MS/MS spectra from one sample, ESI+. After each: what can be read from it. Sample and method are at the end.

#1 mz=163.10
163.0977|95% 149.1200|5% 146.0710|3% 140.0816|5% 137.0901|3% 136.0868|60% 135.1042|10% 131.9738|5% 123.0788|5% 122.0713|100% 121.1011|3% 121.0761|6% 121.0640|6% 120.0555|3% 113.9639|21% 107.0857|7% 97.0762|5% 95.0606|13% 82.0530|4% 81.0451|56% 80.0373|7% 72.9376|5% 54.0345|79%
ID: Fragments with one fitting formula: 107.0857 C8H11+, 95.0606 C5H7N2+, 81.0451 C4H5N2+. Retention time: 625 s.

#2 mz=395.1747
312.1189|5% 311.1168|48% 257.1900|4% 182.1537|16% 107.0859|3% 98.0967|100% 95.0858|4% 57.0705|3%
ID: Fragments with one fitting formula: 98.0967 C6H12N+. Retention time: 625 s.

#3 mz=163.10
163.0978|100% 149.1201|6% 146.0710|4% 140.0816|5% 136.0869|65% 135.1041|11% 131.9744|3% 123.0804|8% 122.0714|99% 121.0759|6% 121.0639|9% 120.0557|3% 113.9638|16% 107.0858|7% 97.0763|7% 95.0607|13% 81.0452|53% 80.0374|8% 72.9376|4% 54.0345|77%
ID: Fragments with one fitting formula: 123.0804 C8H11O+, 107.0858 C8H11+, 95.0607 C5H7N2+, 81.0452 C4H5N2+. Retention time: 629 s.

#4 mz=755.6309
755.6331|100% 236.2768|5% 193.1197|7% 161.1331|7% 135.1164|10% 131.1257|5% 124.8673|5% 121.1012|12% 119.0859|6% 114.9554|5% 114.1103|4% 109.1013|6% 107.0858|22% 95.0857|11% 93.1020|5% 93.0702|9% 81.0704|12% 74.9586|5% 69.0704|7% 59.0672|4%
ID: Fragments with one fitting formula: 161.1331 C12H17+, 119.0859 C9H11+, 109.1013 C8H13+, 107.0858 C8H11+, 95.0857 C7H11+, 93.0702 C7H9+, 81.0704 C6H9+, 69.0704 C5H9+. Retention time: 627 s.

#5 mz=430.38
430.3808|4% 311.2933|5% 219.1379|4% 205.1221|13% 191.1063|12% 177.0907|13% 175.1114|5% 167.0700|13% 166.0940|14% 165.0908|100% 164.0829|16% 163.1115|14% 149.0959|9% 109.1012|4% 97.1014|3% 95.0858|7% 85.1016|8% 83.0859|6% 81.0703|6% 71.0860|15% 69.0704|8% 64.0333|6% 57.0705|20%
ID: Fragments with one fitting formula: 163.1115 C11H15O+, 149.0959 C10H13O+, 95.0858 C7H11+, 85.1016 C6H13+, 83.0859 C6H11+, 81.0703 C6H9+, 71.0860 C5H11+, 69.0704 C5H9+. Retention time: 625 s.

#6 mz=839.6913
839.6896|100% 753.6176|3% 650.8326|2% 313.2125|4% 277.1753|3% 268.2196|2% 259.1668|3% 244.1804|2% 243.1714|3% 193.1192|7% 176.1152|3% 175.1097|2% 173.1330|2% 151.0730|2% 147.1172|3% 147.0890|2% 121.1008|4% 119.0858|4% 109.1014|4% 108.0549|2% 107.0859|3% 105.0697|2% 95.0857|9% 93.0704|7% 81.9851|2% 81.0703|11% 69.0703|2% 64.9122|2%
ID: Fragments with one fitting formula: 147.1172 C11H15+, 119.0858 C9H11+, 109.1014 C8H13+, 107.0859 C8H11+, 105.0697 C8H9+, 95.0857 C7H11+, 93.0704 C7H9+, 81.0703 C6H9+. Retention time: 627 s.

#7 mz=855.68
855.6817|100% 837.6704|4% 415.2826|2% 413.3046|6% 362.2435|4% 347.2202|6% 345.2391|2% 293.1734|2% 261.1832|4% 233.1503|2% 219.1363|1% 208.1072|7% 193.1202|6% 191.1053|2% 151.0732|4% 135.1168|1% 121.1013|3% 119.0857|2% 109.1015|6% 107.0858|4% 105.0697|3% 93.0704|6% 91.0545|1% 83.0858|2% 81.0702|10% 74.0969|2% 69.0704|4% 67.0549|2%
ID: Fragments with one fitting formula: 119.0857 C9H11+, 109.1015 C8H13+, 107.0858 C8H11+, 105.0697 C8H9+, 93.0704 C7H9+, 83.0858 C6H11+, 81.0702 C6H9+, 69.0704 C5H9+. Retention time: 624 s.

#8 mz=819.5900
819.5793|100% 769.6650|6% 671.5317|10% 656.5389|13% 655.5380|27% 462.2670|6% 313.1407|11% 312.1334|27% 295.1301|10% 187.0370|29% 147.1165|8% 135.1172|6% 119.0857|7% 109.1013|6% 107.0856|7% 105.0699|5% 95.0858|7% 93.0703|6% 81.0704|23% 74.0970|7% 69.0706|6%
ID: Fragments with one fitting formula: 147.1165 C11H15+, 119.0857 C9H11+, 109.1013 C8H13+, 107.0856 C8H11+, 95.0858 C7H11+, 93.0703 C7H9+, 81.0704 C6H9+, 74.0970 C4H12N+. Retention time: 628 s.

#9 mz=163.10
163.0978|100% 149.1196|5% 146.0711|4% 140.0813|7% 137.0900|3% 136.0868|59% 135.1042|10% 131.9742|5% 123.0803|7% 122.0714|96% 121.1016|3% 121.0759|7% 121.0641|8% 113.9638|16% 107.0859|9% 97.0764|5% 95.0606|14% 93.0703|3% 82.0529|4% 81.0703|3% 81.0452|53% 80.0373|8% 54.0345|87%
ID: Fragments with one fitting formula: 123.0803 C8H11O+, 107.0859 C8H11+, 95.0606 C5H7N2+, 81.0452 C4H5N2+. Retention time: 622 s.

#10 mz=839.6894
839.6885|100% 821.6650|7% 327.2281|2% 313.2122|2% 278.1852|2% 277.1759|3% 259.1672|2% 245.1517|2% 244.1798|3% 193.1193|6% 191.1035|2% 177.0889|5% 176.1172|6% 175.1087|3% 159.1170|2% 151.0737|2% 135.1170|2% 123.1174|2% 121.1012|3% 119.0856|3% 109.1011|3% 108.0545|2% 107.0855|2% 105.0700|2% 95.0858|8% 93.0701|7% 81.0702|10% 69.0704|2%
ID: Fragments with one fitting formula: 119.0856 C9H11+, 109.1011 C8H13+, 107.0855 C8H11+, 105.0700 C8H9+, 95.0858 C7H11+, 93.0701 C7H9+, 81.0702 C6H9+, 69.0704 C5H9+. Retention time: 623 s.

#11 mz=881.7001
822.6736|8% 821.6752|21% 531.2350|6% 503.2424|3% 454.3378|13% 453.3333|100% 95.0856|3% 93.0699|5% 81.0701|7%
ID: Fragments with one fitting formula: 93.0699 C7H9+, 81.0701 C6H9+. Retention time: 626 s.

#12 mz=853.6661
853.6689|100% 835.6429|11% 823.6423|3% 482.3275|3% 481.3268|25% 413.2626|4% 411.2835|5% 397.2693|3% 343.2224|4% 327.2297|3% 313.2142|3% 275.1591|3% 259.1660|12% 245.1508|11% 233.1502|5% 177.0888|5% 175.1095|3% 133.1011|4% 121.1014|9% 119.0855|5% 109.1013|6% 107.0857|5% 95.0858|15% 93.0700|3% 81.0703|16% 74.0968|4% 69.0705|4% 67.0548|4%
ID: Fragments with one fitting formula: 119.0855 C9H11+, 109.1013 C8H13+, 107.0857 C8H11+, 95.0858 C7H11+, 81.0703 C6H9+, 74.0968 C4H12N+, 69.0705 C5H9+, 67.0548 C5H7+. Retention time: 624 s.

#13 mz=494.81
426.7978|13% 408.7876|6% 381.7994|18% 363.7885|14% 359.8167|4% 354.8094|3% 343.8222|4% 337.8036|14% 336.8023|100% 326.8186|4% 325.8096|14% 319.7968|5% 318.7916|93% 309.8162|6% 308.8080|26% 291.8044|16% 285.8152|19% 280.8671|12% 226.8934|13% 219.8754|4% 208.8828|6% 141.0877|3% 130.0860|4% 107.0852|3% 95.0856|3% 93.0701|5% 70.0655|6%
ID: Likely inorganic or metal-containing ion. Confidence 0.80. Retention time: 628 s.

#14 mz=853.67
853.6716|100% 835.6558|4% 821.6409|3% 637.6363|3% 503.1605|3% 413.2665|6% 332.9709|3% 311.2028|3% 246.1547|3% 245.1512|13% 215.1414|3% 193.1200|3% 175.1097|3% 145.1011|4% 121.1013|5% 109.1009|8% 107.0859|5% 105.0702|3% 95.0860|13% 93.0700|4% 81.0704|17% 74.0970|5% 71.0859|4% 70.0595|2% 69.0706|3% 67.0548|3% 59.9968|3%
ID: Fragments with one fitting formula: 145.1011 C11H13+, 109.1009 C8H13+, 107.0859 C8H11+, 95.0860 C7H11+, 93.0700 C7H9+, 81.0704 C6H9+, 74.0970 C4H12N+, 71.0859 C5H11+. Retention time: 628 s.

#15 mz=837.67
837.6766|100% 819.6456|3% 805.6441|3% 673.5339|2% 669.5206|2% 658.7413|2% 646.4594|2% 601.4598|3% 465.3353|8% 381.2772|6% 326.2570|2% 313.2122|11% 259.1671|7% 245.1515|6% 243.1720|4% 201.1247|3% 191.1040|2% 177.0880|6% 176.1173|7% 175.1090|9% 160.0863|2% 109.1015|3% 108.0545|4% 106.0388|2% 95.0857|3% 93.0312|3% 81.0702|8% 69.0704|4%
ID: Fragments with one fitting formula: 109.1015 C8H13+, 95.0857 C7H11+, 81.0702 C6H9+, 69.0704 C5H9+. Retention time: 624 s.

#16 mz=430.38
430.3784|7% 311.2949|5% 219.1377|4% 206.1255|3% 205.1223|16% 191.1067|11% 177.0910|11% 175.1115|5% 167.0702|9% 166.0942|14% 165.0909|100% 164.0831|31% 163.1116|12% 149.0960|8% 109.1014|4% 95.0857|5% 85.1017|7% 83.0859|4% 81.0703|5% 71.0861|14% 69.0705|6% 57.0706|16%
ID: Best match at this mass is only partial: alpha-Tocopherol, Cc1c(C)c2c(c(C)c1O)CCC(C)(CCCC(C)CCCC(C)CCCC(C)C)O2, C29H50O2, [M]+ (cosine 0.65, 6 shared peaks). Fragments with one fitting formula: 163.1116 C11H15O+, 149.0960 C10H13O+, 95.0857 C7H11+, 85.1017 C6H13+, 71.0861 C5H11+, 69.0705 C5H9+. Retention time: 628 s.

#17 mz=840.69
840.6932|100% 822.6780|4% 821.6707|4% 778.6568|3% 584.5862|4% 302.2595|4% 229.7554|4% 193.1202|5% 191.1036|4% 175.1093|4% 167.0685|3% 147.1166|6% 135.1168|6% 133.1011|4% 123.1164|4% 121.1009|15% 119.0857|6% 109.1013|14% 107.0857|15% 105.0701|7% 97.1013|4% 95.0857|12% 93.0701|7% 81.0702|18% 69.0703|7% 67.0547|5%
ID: Fragments with one fitting formula: 119.0857 C9H11+, 109.1013 C8H13+, 107.0857 C8H11+, 105.0701 C8H9+, 95.0857 C7H11+, 93.0701 C7H9+, 81.0702 C6H9+, 69.0703 C5H9+. Retention time: 626 s.

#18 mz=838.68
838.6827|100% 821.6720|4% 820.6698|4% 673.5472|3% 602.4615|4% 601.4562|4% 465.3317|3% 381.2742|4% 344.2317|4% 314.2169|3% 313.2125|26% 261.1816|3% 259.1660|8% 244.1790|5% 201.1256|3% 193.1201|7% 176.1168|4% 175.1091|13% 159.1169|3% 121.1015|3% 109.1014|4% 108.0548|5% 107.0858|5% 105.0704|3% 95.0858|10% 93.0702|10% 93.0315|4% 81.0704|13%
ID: Fragments with one fitting formula: 159.1169 C12H15+, 109.1014 C8H13+, 107.0858 C8H11+, 105.0704 C8H9+, 95.0858 C7H11+, 93.0702 C7H9+, 81.0704 C6H9+. Retention time: 626 s.

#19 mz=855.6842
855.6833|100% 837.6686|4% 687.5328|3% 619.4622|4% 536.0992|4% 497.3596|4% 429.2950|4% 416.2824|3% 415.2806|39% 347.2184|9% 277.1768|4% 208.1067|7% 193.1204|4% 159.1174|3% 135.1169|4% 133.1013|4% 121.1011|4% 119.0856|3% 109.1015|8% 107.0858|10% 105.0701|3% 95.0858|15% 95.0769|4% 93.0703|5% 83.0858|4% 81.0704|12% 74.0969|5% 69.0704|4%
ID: Fragments with one fitting formula: 109.1015 C8H13+, 107.0858 C8H11+, 95.0858 C7H11+, 93.0703 C7H9+, 83.0858 C6H11+, 81.0704 C6H9+, 74.0969 C4H12N+, 69.0704 C5H9+. Retention time: 628 s.

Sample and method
Species: Euphorbiaceae
Instrument: Q-Exactive Plus
Preparation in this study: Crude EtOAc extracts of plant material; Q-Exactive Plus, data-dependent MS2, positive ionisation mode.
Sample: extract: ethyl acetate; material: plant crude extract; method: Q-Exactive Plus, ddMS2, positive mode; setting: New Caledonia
Dataset: New Caledonian Euphorbiaceae part1
Accession: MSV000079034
